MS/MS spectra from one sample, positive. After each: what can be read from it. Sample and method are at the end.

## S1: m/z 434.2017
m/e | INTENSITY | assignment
85.0290 | 100 | C4H5O2+
71.0498 | 81 | C4H7O+
129.0546 | 40 | C6H9O3+
91.0547 | 24 | C7H7+
147.0650 | 20 | C6H11O4+
57.0343 | 12 | C3H5O+
83.0497 | 9 | C5H7O+
75.0447 | 7 | C3H7O2+
97.0287 | 6 | C5H5O2+
162.0218 | 6 | 
164.0916 | 5 | C6H14NO4+
70.0658 | 5 | 
111.0443 | 5 | C6H7O2+
127.0390 | 4 | C6H7O3+
116.0169 | 3 | 
133.0648 | 3 | 
105.0701 | 3 | 
145.0498 | 3 | 
Call: [M+NH4]+ of C19H28O10; a weak lead is CC1OC(OC2C(OCc3ccccc3)OC(CO)C(O)C2O)C(O)C(O)C1O or something close to it. Collision energy 27.5.
Possible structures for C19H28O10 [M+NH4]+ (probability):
0.15 hydrangeifolin I, CC1OC(OCC2OC(OCc3ccccc3)C(O)C(O)C2O)C(O)C(O)C1O
0.12 CC1OC(OC2C(OCc3ccccc3)OC(CO)C(O)C2O)C(O)C(O)C1O
0.73 something else

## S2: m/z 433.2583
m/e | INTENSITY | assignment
147.0439 | 100 | C9H7O2+
95.0859 | 33 | C7H11+
81.0704 | 29 | C6H9+
67.0550 | 26 | C5H7+
119.0494 | 23 | C8H7O+
165.0547 | 22 | C9H9O3+
91.0545 | 16 | C7H7+
133.1011 | 16 | C10H13+
251.2017 | 11 | C16H27O2+
109.1012 | 10 | C8H13+
379.0797 | 9 | 
83.0864 | 8 | C6H11+
98.9845 | 8 | 
93.0703 | 8 | C7H9+
215.1784 | 7 | 
233.1918 | 7 | 
137.0947 | 7 | 
55.0551 | 7 | C4H7+
Call: Likely formula C25H36O6 ([M+H]+, ion C25H37O6+). Collision energy 27.5.

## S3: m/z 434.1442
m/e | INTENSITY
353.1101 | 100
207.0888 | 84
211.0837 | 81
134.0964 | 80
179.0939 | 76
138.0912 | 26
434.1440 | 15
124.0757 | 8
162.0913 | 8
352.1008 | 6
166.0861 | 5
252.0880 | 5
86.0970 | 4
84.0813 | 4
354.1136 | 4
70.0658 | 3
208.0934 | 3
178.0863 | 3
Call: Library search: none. No formula scored well. Fragments with one fitting formula: 162.0913 C10H12NO+, 138.0912 C8H12NO+, 134.0964 C9H12N+, 124.0757 C7H10NO+. Collision energy 27.5.

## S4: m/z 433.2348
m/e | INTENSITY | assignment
335.2577 | 100 | 
98.9846 | 95 | H4O4P+
81.0704 | 61 | C6H9+
67.0550 | 59 | C5H7+
95.0859 | 53 | C7H11+
261.2208 | 52 | C18H29O+
93.0703 | 37 | C7H9+
79.0549 | 34 | C6H7+
107.0858 | 26 | C8H11+
109.1015 | 26 | C8H13+
121.1012 | 20 | C9H13+
135.1170 | 18 | C10H15+
105.0702 | 17 | C8H9+
91.0546 | 17 | C7H7+
243.2107 | 17 | C18H27+
149.1324 | 15 | C11H17+
173.0206 | 14 | C3H10O6P+
57.0343 | 12 | C3H5O+
Call: The ion is C21H38O7P+. Collision energy 27.5.

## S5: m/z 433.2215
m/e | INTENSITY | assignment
363.1434 | 100 | 
415.2113 | 93 | C24H31O6+
397.2008 | 63 | C24H29O5+
55.0551 | 54 | C4H7+
345.1325 | 44 | 
81.0704 | 39 | C6H9+
79.0548 | 39 | C6H7+
91.0548 | 34 | C7H7+
67.0550 | 33 | C5H7+
379.1904 | 30 | C24H27O4+
235.0591 | 26 | 
433.2243 | 26 | C24H33O7+ (precursor)
97.1016 | 26 | C7H13+
93.0703 | 25 | C7H9+
105.0702 | 23 | C8H9+
163.0392 | 22 | C9H7O3+
245.1169 | 22 | C15H17O3+
199.1116 | 22 | C14H15O+
Call: The ion is C24H33O7+. Collision energy 27.5.

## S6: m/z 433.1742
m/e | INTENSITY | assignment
162.0218 | 100 | C5H8NO3S+
116.0166 | 66 | C4H6NOS+
304.1323 | 35 | C12H22N3O4S+
201.1054 | 33 | C9H17N2OS+
287.1056 | 31 | C12H19N2O4S+
84.0449 | 28 | C4H6NO+
144.0113 | 28 | C5H6NO2S+
81.0704 | 26 | C6H9+
131.0490 | 26 | C9H7O+
397.0912 | 22 | 
58.9958 | 18 | C2H3S+
184.0791 | 17 | C9H14NOS+
329.0651 | 16 | 
103.0545 | 14 | C8H7+
86.9904 | 14 | C3H3OS+
358.1425 | 14 | 
299.0546 | 14 | 
76.0222 | 12 | C2H6NS+
Call: Likely formula C17H28N4O7S ([M+H]+, ion C17H29N4O7S+). Collision energy 27.5.

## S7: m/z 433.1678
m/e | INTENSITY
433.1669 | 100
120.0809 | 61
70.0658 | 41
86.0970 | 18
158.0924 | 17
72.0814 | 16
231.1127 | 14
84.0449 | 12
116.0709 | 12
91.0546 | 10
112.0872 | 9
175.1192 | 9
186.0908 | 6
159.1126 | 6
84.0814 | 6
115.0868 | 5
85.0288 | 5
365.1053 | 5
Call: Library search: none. No formula scored well. Fragments with one fitting formula: 158.0924 C6H12N3O2+, 120.0809 C8H10N+, 116.0709 C5H10NO2+, 115.0868 C5H11N2O+, 112.0872 C5H10N3+, 91.0546 C7H7+, 86.0970 C5H12N+, 85.0288 C4H5O2+, 84.0814 C5H10N+, 84.0449 C4H6NO+. Commonly read as 120.0809 (phenylalanine immonium), 91.0546 (benzyl or tropylium), 86.0970 (leucine or isoleucine immonium), though other structures fit. Collision energy 27.5.

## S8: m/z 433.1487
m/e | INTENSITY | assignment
271.0599 | 100 | C15H11O5+
181.0494 | 68 | C9H9O4+
167.0702 | 47 | C9H11O3+
433.1506 | 42 | C22H25O9+ (precursor)
207.0651 | 21 | C11H11O4+
131.0491 | 15 | C9H7O+
249.0755 | 14 | C13H13O5+
175.0389 | 12 | C10H7O3+
103.0546 | 10 | C8H7+
119.0493 | 10 | C8H7O+
123.0442 | 9 | C7H7O2+
86.0970 | 9 | 
95.0495 | 9 | C6H7O+
403.1372 | 8 | 
91.0546 | 8 | C7H7+
147.0439 | 7 | C9H7O2+
72.0814 | 7 | 
161.0596 | 6 | C10H9O2+
Call: Best ion formula, uncertain: C22H25O9+. Collision energy 27.5.

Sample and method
Study organism: Passiflora edulis
Acquired on: Q Exactive
Project: Reference metabolome of Passiflora edulis, several tissues, redundant spectra removed
